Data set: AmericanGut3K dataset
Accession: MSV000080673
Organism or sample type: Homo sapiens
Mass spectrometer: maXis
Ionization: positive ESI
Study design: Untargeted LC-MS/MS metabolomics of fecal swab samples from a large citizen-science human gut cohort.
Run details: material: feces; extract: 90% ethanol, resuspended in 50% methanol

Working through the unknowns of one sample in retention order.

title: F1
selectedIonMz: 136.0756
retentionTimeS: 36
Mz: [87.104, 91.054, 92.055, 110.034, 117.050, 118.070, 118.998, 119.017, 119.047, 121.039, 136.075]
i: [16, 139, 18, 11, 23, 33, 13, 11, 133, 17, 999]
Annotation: Ion formula C8H10NO+; adduct and structure open. This scan alone may not settle the call.

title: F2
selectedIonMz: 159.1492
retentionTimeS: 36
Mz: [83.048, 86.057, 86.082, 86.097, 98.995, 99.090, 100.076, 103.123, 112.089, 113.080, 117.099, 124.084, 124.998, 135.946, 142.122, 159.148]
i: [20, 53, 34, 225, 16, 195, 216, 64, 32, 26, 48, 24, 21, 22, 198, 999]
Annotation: Ion formula C8H19N2O+; adduct and structure open. This scan alone may not settle the call.

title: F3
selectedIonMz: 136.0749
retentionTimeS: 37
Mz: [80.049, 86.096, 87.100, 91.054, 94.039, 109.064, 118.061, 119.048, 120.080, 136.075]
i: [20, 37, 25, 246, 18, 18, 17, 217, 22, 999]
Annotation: Precursor loses NH3 to 119.048, CH3NO to 91.054. Small ions: 109.064 C7H9O+, 91.054 C7H7+, 86.096 C5H12N+. No formula scored well. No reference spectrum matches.

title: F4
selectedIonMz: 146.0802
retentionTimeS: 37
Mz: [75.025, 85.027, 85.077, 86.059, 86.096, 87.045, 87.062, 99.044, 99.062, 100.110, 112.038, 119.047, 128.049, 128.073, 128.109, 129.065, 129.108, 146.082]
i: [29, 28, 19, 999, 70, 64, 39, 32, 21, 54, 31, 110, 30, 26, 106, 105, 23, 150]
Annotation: Precursor loses C2H4O2 to 86.059. Small ions: 86.096 C5H12N+. No formula scored well. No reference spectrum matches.

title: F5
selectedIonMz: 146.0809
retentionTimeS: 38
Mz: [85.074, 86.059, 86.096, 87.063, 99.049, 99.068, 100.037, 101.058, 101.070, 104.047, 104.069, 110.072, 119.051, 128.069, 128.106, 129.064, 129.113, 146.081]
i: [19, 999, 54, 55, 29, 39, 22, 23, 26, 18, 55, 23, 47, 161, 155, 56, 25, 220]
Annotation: C6H12NO3+; most likely C6H11NO3 as [M+H]+. No structure assigned. This scan alone may not settle the call. Estimated probability 0.75.
Fragment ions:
146.081: C6H12NO3+ precursor
86.059: C4H8NO+ loss of C2H4O2

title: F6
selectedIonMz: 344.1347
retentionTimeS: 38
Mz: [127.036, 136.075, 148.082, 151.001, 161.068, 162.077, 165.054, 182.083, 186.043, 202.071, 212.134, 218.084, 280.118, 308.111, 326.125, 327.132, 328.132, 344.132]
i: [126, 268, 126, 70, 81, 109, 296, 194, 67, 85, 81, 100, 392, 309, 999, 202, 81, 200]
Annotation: Ion formula probably C15H22NO8+. This scan alone may not settle the call.

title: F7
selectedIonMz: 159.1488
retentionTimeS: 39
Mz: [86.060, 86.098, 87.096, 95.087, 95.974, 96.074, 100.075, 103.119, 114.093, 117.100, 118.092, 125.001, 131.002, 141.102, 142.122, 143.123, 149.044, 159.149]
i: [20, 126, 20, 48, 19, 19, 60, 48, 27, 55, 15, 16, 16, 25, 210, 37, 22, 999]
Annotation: Ion formula probably C8H19N2O+.

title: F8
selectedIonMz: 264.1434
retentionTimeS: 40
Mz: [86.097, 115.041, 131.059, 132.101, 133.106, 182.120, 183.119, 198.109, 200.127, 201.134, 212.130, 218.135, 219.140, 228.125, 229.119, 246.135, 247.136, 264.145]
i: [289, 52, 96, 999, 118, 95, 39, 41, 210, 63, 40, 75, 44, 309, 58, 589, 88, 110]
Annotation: C11H22NO6+; most likely C11H21NO6 as [M+H]+. No structure assigned. This scan alone may not settle the call. Estimated probability 0.78.
Fragment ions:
264.145: C11H22NO6+ precursor
200.127: C10H18NO3+ loss of CH2O2 + H2O
132.101: C6H14NO2+
86.097: C5H12N+
Ranked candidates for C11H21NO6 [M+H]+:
CC(C)CC(NCC(=O)C(O)C(O)CO)C(=O)O, p=0.14
CC(C)CC(NCC1(O)OCC(O)C1O)C(=O)O (in silico), p=0.04
none of these, p=0.82

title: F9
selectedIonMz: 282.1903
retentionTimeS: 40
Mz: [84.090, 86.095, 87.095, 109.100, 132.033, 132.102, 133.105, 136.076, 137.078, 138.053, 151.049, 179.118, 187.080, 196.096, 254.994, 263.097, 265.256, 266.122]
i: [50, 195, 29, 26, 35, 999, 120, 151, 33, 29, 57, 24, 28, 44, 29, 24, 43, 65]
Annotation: C12H28NO6+; most likely C12H27NO6 as [M+H]+. No structure assigned. This scan alone may not settle the call. Estimated probability 0.77.
Fragment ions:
136.076: C8H10NO+
132.102: C6H14NO2+
86.095: C5H12N+
Ranked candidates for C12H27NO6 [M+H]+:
OCCOCCOCCOCCN(CCO)CCO, p=0.13
OCCOCCNCCOCCOCCOCCO, p=0.05
none of these, p=0.82

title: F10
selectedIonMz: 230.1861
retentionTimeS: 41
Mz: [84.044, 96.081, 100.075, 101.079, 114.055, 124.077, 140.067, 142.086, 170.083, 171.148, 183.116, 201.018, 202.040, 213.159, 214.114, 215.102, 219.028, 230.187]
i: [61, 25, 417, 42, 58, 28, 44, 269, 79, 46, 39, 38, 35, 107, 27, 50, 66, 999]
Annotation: Ion formula probably C11H24N3O2+. Estimated probability 0.69.
Fragment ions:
230.187: C11H24N3O2+ precursor
213.159: C11H21N2O2+ loss of NH3
171.148: C9H19N2O+ loss of C2H5NO
142.086: C7H12NO2+ loss of C4H12N2
114.055: C5H8NO2+
100.075: C5H10NO+
96.081: C6H10N+
84.044: C4H6NO+

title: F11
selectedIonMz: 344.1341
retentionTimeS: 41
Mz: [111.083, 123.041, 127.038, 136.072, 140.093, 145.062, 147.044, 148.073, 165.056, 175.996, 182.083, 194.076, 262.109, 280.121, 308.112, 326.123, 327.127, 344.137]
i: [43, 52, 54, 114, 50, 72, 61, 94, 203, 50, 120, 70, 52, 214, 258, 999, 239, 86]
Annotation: C15H22NO8+; most likely C15H21NO8 as [M+H]+. No structure assigned. Class: Carboxylic acids and derivatives. This scan alone may not settle the call. Estimated probability 0.93.
Fragment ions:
344.137: C15H22NO8+ precursor
326.123: C15H20NO7+ loss of H2O
308.112: C15H18NO6+ loss of 2 H2O
147.044: C9H7O2+
127.038: C6H7O3+
Ranked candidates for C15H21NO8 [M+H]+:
N-(1-deoxy-fructopyranos-1-yl)-tyrosine betaine, O=C(O)C(Cc1ccc(O)cc1)NCC1(O)OCC(O)C(O)C1O, p=0.23
N-Fructosyl tyrosine, O=C(O)C(Cc1ccc(O)cc1)NCC1(O)OC(CO)C(O)C1O, p=0.15
none of these, p=0.62

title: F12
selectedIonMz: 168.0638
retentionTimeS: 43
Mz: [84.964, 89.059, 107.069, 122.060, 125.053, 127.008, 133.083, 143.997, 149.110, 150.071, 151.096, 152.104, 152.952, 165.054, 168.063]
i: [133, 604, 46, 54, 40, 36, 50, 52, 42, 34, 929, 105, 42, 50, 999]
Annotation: Small ions: 122.060 C7H8NO+, 89.059 C4H9O2+. No formula scored well. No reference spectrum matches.

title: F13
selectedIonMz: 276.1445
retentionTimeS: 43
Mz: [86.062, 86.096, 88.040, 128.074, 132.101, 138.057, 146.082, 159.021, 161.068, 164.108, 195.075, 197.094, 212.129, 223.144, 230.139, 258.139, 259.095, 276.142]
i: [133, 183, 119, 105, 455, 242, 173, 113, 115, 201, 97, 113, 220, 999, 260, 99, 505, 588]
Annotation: Precursor loses CH2O2 to 230.139, CH2O2 + H2O to 212.129. Small ions: 86.096 C5H12N+. No formula scored well. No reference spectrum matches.

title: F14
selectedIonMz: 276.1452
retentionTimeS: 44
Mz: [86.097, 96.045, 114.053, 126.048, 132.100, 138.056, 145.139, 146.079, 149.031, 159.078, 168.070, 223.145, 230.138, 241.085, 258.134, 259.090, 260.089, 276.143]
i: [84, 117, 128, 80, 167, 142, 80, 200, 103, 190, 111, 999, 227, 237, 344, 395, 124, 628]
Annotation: Ion formula probably C12H22NO6+. This scan alone may not settle the call. Some main peaks are unassigned, so the spectrum may be mixed.

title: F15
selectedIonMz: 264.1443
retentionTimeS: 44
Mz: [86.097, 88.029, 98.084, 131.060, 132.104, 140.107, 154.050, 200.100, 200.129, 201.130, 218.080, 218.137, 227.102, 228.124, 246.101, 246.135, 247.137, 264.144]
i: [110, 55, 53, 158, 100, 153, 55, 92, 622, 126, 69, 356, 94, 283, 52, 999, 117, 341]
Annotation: Ion formula C11H22NO6+; adduct and structure open. This scan alone may not settle the call.

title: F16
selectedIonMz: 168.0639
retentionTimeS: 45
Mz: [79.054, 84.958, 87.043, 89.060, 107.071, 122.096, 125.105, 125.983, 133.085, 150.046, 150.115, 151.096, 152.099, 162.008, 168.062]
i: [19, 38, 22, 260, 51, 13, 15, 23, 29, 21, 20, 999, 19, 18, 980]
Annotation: Small ions: 89.060 C4H9O2+. No formula scored well. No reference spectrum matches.

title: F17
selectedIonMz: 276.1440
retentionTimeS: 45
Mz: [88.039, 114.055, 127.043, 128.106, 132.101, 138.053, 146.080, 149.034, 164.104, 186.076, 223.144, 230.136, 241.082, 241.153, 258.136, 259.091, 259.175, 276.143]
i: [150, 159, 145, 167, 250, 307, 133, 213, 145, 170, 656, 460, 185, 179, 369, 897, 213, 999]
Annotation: Ion formula probably C12H22NO6+.

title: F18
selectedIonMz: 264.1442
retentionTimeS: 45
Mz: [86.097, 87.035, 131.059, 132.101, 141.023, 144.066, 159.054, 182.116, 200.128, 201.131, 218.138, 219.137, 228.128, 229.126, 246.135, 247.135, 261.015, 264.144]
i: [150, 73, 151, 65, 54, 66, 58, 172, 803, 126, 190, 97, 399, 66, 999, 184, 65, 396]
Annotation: Ion formula C11H22NO6+; adduct and structure open. This scan alone may not settle the call.

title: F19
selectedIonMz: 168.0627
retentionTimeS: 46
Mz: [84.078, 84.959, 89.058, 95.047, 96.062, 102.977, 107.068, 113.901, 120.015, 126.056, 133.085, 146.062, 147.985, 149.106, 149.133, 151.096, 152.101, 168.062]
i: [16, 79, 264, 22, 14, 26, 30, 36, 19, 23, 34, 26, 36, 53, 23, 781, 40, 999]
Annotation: Ion formula probably C6H11NNaO3+. This ion alone may not settle the call.

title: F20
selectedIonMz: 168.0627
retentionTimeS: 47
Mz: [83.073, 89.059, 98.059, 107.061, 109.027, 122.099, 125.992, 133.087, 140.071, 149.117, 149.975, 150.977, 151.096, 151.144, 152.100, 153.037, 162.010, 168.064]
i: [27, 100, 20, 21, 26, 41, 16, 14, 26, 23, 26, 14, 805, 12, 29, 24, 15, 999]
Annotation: Ion formula C6H11NNaO3+; adduct and structure open. This ion alone may not settle the call.

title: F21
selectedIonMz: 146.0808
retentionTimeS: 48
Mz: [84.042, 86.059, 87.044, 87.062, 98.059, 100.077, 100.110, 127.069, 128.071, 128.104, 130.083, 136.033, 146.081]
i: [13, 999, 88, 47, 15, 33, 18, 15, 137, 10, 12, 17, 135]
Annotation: Likely 4-acetamidobutanoate, CC(=O)NCCCC(=O)O (C6H11NO3, [M+H]+). Estimated probability 0.74.
Fragment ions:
146.081: C6H12NO3+ precursor
128.071: C6H10NO2+ loss of H2O
87.044: C4H7O2+ loss of C2H5NO
86.059: C4H8NO+ loss of C2H4O2
Ranked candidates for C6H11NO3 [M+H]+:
4-acetamidobutanoate, CC(=O)NCCCC(=O)O, p=0.74
none of these, p=0.26

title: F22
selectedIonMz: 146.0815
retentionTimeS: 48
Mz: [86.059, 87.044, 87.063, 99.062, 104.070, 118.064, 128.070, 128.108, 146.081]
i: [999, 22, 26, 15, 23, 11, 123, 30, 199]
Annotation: Likely 4-acetamidobutanoate, CC(=O)NCCCC(=O)O (C6H11NO3, [M+H]+). Estimated probability 0.75.
Fragment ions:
146.081: C6H12NO3+ precursor
128.070: C6H10NO2+ loss of H2O
86.059: C4H8NO+ loss of C2H4O2
Ranked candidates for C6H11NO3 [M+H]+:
4-acetamidobutanoate, CC(=O)NCCCC(=O)O, p=0.75
none of these, p=0.25

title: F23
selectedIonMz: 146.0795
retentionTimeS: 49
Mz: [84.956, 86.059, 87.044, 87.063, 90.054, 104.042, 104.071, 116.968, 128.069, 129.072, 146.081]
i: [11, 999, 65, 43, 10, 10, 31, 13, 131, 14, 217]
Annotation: Precursor loses H2O to 128.069. Small ions: 87.044 C4H7O2+, 86.059 C4H8NO+. No formula scored well. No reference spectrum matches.

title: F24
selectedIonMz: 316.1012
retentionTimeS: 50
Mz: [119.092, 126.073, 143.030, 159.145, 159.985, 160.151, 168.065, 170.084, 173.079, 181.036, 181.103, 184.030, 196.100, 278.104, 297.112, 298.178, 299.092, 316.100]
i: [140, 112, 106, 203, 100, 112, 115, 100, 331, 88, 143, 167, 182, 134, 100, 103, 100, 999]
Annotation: Ion formula probably C11H19NNaO8+. This ion alone may not settle the call.

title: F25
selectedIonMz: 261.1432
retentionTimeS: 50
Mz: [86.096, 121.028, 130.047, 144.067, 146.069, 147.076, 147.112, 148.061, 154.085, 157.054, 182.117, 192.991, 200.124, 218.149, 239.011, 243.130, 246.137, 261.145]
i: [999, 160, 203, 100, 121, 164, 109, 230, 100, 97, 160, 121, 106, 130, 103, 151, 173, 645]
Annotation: Small ions: 147.076 C5H11N2O3+, 86.096 C5H12N+. No formula scored well. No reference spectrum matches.
